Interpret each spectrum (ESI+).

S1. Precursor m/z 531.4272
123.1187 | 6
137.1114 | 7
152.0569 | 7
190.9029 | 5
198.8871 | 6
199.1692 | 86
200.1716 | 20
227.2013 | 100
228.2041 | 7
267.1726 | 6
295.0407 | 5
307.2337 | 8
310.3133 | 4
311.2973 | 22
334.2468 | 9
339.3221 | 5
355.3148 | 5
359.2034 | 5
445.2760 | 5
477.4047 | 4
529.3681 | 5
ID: Tentative composition C30H59O7+. This scan alone may not settle the call. Retention 524 s.
Assigned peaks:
- m/z 267.1726 C19H23O+
- m/z 227.2013 C14H27O2+
- m/z 199.1692 C12H23O2+

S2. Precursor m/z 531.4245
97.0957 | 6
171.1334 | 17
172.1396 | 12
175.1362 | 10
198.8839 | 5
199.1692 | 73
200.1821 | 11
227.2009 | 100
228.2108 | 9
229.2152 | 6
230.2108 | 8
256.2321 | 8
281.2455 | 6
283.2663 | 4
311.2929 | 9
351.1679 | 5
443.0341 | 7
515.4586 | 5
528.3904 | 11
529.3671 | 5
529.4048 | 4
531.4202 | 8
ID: Tentative composition C30H59O7+. Retention 525 s.
Candidates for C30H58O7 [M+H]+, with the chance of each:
- CCCCCCCCC(=O)OCC(C)OCC(C)OCC(C)OCC(C)OC(=O)CCCCCCCC (0.05)
- CCCCCCCCCC(OC)=C(COCOCOCC(OC)=C(CCCCCCCCC)OC)OC (0.03)
- CC(C)CCCCCC(=O)OCC(C)OCC(C)OCC(C)OCC(C)OC(=O)CCCCCC(C)C (0.03)
- other (0.89)
Assigned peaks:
- m/z 531.4202 precursor
- m/z 311.2929 C20H39O2+
- m/z 281.2455 C18H33O2+
- m/z 229.2152 C14H29O2+
- m/z 227.2009 C14H27O2+
- m/z 199.1692 C12H23O2+

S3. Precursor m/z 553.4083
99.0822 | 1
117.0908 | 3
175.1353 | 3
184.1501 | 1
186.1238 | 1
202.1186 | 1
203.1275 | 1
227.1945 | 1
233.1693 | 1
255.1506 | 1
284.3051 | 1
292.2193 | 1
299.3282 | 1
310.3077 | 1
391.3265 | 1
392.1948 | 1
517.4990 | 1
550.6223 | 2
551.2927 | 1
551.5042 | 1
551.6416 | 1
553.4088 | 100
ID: Tentative composition C30H58NaO7+. This scan alone may not settle the call. Retention 526 s.

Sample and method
Organism: Homo sapiens
Acquired on: maXis impact HD
Sample: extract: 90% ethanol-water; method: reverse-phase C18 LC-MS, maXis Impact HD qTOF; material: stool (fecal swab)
Dataset: American Gut Phase 1 - Metabolomics
